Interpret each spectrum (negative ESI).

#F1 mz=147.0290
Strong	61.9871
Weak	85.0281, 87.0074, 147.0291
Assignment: Composition C5H7O5-; not identified further. Much of the strong signal is not assigned to this ion. The spectrum may be mixed. It comes off at 9.7 min. Energy setting: 30.

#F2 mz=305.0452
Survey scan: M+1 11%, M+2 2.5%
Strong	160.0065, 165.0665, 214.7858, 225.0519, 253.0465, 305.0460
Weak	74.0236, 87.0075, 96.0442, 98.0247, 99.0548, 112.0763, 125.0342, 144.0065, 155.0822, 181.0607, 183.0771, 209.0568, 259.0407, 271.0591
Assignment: Tentative formulas, best first: C10H13N2O7S- (84% of fragment height); C10H15N2O5P2- (87% of fragment height). It comes off at 9.7 min. Energy setting: 30.

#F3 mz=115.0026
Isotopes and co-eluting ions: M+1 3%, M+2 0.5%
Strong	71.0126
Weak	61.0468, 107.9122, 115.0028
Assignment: Mass differences fit CO2 to 71.0126. Best ion formula, uncertain: C4H3O4-. Possibly formed in the source. (p = 0.55). It comes off at 9.7 min. Energy setting: 30.

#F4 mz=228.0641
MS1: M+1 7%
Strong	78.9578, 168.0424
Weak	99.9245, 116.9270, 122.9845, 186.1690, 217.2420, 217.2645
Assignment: Mass differences fit C2H4O2 to 168.0424. [M+HCOO]- of C5H14NO4P, probably Phosphocholine, C[N+](C)(C)CCOP(=O)([O-])O. (p = 0.88). It comes off at 9.7 min. Energy setting: 30.
Candidates, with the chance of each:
- Phosphocholine, C[N+](C)(C)CCOP(=O)([O-])O as [M+HCOO]- 0.88
- Demanyl phosphate, CN(C)CCOP(=O)(O)O as [M+CH3COO]- 0.03
- not listed 0.09

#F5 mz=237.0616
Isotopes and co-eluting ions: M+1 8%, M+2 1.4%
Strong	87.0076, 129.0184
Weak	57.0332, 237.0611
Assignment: [M-H]- of C8H14O8; best candidate, uncertain: O=C(O)C(=O)CC(O)C(O)C(O)C(O)CO. (p = 0.52). It comes off at 9.7 min. Energy setting: 30.
Candidates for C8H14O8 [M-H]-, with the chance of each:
- O=C(O)C(=O)CC(O)C(O)C(O)C(O)CO 0.52
- 3-Deoxy-manno-oct-2-ulosonic acid, O=C(O)C1(O)CC(O)C(O)C(C(O)CO)O1 0.26
- not listed 0.22

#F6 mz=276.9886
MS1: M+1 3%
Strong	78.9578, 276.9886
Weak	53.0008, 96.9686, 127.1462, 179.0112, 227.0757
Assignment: Likely 3-Methyl-1,2,3,4-tetrahydroxybutane-1,3-cyclic bisphosphate, CC1(CO)OP(=O)(O)OP(=O)(O)OCC1O or a close isomer (C5H12O9P2, [M-H]-). (p = 0.72). It comes off at 9.7 min. Energy setting: 30.
Candidates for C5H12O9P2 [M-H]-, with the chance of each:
- 3-Methyl-1,2,3,4-tetrahydroxybutane-1,3-cyclic bisphosphate, CC1(CO)OP(=O)(O)OP(=O)(O)OCC1O 0.27
- [2-(phosphonooxymethyl)oxolan-3-yl] dihydrogen phosphate, O=P(O)(O)OCC1OCCC1OP(=O)(O)O 0.15
- not listed 0.58

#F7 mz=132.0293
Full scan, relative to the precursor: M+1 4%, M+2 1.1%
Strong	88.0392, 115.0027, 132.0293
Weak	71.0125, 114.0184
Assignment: Mass differences fit NH3 to 115.0027, CO2 to 88.0392. [M-H]- of C4H7NO4; best candidate, uncertain: Aspartic acid, NC(CC(=O)O)C(=O)O. (p = 0.55). It comes off at 9.7 min. Energy setting: 30.
Candidates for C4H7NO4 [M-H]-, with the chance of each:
- Aspartic acid, NC(CC(=O)O)C(=O)O 0.55
- not listed 0.45

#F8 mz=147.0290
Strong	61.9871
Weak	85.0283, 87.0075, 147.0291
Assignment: Best ion formula, uncertain: C5H7O5-. A better scan would help confirm this. Much of the strong signal is not assigned to this ion. The spectrum may be mixed. It comes off at 9.7 min. Energy setting: 30.

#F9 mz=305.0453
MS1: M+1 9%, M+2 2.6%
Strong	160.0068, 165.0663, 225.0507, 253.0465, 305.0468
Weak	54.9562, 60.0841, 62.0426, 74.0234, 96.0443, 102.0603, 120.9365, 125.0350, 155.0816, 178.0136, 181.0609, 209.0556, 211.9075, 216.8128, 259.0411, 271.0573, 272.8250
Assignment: Best ion formula, uncertain: C10H13N2O7S-. (p = 0.81). It comes off at 9.7 min. Energy setting: 30.

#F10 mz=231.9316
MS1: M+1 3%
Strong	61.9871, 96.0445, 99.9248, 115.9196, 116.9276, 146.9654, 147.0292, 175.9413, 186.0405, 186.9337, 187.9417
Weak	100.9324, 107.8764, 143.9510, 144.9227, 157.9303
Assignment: Reads as inorganic or metal-containing ion. (p = 0.80). It comes off at 9.7 min. Energy setting: 30.

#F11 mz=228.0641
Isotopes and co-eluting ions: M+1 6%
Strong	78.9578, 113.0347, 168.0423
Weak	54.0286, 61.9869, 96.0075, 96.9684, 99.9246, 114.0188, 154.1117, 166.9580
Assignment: Mass differences fit C2H4O2 to 168.0423. [M+HCOO]- of C5H14NO4P, probably Phosphocholine, C[N+](C)(C)CCOP(=O)([O-])O. (p = 0.86). It comes off at 9.8 min. Energy setting: 30.
Candidates, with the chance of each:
- Phosphocholine, C[N+](C)(C)CCOP(=O)([O-])O as [M+HCOO]- 0.86
- Demanyl phosphate, CN(C)CCOP(=O)(O)O as [M+CH3COO]- 0.03
- not listed 0.11

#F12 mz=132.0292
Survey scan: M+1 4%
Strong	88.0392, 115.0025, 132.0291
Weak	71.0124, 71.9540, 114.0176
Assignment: Mass differences fit NH3 to 115.0025, CO2 to 88.0392. [M-H]- of C4H7NO4; best candidate, uncertain: Aspartic acid, NC(CC(=O)O)C(=O)O. Likely class: Carboxylic acids and derivatives. (p = 0.55). It comes off at 9.8 min. Energy setting: 30.
Candidates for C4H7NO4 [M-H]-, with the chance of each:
- Aspartic acid, NC(CC(=O)O)C(=O)O 0.55
- not listed 0.45

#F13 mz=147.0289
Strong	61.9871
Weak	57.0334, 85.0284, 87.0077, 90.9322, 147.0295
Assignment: Composition C5H7O5-; not identified further. Much of the strong signal is not assigned to this ion. The spectrum may be mixed. It comes off at 9.8 min. Energy setting: 30.

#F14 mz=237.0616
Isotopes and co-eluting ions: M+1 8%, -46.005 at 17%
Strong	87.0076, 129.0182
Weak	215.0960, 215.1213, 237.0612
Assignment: Best ion formula, uncertain: C8H13O8-. (p = 0.89). It comes off at 9.8 min. Energy setting: 30.

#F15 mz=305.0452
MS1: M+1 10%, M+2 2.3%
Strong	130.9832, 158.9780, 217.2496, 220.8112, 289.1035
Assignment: Best ion formula, uncertain: C10H13N2O7S-. A better scan would help confirm this. Much of the strong signal is not assigned to this ion. It comes off at 9.8 min. Energy setting: 30.

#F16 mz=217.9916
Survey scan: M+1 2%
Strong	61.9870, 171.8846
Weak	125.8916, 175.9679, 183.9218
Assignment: Reads as inorganic or metal-containing ion. (p = 0.65). It comes off at 9.8 min. Energy setting: 30.

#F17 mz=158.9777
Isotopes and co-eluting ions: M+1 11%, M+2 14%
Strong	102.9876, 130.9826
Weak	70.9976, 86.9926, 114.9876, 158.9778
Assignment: Likely magnesium adduct ion: MgC3H3O6-. (p = 0.86). It comes off at 9.8 min. Energy setting: 30.

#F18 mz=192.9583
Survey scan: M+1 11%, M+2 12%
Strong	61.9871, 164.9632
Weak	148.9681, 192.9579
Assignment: Mass differences fit CO to 164.9632, CO2 to 148.9681. It comes off at 9.8 min. Energy setting: 30.

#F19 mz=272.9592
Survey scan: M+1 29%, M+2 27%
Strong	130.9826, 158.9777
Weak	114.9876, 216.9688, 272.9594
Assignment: Reads as inorganic or metal-containing ion. (p = 0.80). It comes off at 9.8 min. Energy setting: 30.

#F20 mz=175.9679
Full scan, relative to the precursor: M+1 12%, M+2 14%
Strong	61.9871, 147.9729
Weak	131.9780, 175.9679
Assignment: Reads as inorganic or metal-containing ion. (p = 0.80). It comes off at 9.8 min. Energy setting: 30.

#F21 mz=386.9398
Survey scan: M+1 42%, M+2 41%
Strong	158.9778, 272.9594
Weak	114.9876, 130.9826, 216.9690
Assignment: Reads as inorganic or metal-containing ion. (p = 0.80). It comes off at 9.8 min. Energy setting: 30.

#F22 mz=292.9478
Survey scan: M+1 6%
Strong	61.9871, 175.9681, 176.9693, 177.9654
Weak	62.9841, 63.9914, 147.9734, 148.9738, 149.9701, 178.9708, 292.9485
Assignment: Reads as inorganic or metal-containing ion. (p = 0.80). It comes off at 9.8 min. Energy setting: 30.

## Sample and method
Species: Arabidopsis thaliana
MS platform: Thermo Q Exactive HF hybrid Orbitrap
This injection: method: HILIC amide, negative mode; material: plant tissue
Dataset: Arabidopsis Nit1 knockout metabolomics
